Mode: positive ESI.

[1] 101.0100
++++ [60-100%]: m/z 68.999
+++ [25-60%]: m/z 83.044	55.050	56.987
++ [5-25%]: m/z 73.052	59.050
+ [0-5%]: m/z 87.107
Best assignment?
Likely inorganic or metal-containing ion. A better scan would help confirm this. RT 87 s.

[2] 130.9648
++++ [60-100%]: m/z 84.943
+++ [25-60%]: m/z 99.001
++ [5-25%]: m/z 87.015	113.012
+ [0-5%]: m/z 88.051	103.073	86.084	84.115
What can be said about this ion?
Likely inorganic or metal-containing ion. A better scan would help confirm this. RT 87 s.

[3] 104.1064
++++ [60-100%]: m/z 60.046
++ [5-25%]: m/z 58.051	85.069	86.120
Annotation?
Tentative composition C5H14NO+. A better scan would help confirm this. Much of the strong signal is not assigned to this ion. RT 112 s.

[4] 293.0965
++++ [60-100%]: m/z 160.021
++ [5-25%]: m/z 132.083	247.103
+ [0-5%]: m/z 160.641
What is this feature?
Ion formula C10H17N2O8+; adduct and structure open. A better scan would help confirm this. RT 120 s.

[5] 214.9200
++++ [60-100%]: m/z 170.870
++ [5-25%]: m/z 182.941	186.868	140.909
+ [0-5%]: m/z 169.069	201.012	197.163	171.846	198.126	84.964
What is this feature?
Likely inorganic or metal-containing ion. A better scan would help confirm this. RT 95 s.

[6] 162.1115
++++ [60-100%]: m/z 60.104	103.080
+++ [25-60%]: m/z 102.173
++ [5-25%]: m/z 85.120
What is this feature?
Tentative composition C7H16NO3+. A better scan would help confirm this. Much of the strong signal is not assigned to this ion. RT 112 s.

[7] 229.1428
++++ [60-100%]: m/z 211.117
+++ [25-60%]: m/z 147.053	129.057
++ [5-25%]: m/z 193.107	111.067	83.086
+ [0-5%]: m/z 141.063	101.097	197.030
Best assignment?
Ion formula C12H21O4+; adduct and structure open. A better scan would help confirm this. Much of the strong signal is not assigned to this ion. RT 14 s.

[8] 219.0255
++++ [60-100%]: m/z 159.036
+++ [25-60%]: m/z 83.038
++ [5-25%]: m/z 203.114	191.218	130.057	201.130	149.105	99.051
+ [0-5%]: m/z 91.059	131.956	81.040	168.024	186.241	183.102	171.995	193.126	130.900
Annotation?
Likely inorganic or metal-containing ion. A better scan would help confirm this. RT 115 s.

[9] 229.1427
++++ [60-100%]: m/z 211.135 [C12H19O3+ (H2O lost)]
+++ [25-60%]: m/z 147.072	129.052
++ [5-25%]: m/z 193.110	111.144
+ [0-5%]: m/z 141.072	101.079	197.150
Annotation?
Tentative composition C12H21O4+. A better scan would help confirm this. RT 52 s.

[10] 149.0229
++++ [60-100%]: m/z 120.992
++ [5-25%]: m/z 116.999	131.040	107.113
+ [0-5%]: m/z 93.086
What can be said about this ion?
Tentative composition C8H5O3+. RT 51 s.

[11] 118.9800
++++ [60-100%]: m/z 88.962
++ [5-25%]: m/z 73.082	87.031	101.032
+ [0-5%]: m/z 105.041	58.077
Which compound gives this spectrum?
Likely inorganic or metal-containing ion. A better scan would help confirm this. RT 18 s.

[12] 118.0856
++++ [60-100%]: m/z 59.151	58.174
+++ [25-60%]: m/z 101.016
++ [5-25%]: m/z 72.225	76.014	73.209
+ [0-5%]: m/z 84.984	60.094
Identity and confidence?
Tentative composition C5H12NO2+. Much of the strong signal is not assigned to this ion. RT 114 s.

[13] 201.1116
++++ [60-100%]: m/z 129.069 [C10H9+ (H8O4 lost)]	183.089
+++ [25-60%]: m/z 111.080 [C7H11O+ (C3H6O3 lost)]
++ [5-25%]: m/z 169.016	147.045
+ [0-5%]: m/z 101.092	173.028	153.126	154.974	157.016	165.066
What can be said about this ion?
Tentative composition C10H17O4+. A better scan would help confirm this. RT 81 s.

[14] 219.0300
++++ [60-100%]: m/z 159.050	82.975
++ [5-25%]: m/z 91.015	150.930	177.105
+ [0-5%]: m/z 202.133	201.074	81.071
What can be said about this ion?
Likely inorganic or metal-containing ion. A better scan would help confirm this. RT 106 s.

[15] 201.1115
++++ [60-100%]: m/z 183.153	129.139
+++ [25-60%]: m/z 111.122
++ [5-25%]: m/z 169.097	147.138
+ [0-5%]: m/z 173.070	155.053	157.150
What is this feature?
Tentative composition C10H17O4+. A better scan would help confirm this. Much of the strong signal is not assigned to this ion. RT 52 s.

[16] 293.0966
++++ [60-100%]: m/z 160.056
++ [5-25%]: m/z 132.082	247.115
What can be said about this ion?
Ion formula C10H17N2O8+; adduct and structure open. A better scan would help confirm this. Much of the strong signal is not assigned to this ion. RT 119 s.

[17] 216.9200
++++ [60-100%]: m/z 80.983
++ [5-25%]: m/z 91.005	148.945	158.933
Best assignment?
Likely inorganic or metal-containing ion. A better scan would help confirm this. RT 109 s.

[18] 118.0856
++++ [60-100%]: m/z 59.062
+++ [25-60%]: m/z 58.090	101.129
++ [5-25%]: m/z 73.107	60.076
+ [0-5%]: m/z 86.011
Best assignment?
Tentative composition C5H12NO2+. Much of the strong signal is not assigned to this ion. RT 116 s.

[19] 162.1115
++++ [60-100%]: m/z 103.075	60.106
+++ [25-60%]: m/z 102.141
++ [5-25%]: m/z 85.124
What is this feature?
Tentative composition C7H16NO3+. Much of the strong signal is not assigned to this ion. RT 121 s.

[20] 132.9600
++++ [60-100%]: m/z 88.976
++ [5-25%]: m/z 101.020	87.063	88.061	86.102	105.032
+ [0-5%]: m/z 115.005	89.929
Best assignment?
Likely inorganic or metal-containing ion. A better scan would help confirm this. RT 19 s.

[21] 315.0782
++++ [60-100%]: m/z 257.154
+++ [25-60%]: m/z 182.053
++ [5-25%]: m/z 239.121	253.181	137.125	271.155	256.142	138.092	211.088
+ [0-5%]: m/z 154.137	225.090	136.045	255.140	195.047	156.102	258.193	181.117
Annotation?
Tentative composition C10H16N2NaO8+. A better scan would help confirm this. Much of the strong signal is not assigned to this ion. RT 124 s.

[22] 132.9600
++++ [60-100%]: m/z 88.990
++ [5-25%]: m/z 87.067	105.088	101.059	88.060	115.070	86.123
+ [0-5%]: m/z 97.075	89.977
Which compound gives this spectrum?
Likely inorganic or metal-containing ion. A better scan would help confirm this. RT 81 s.

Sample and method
Organism or sample type: Homo sapiens
MS platform: LTQ Orbitrap Velos (Thermo Scientific)
Study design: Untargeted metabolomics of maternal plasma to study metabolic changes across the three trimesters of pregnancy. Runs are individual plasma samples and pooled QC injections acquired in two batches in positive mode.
Material: maternal plasma
Study: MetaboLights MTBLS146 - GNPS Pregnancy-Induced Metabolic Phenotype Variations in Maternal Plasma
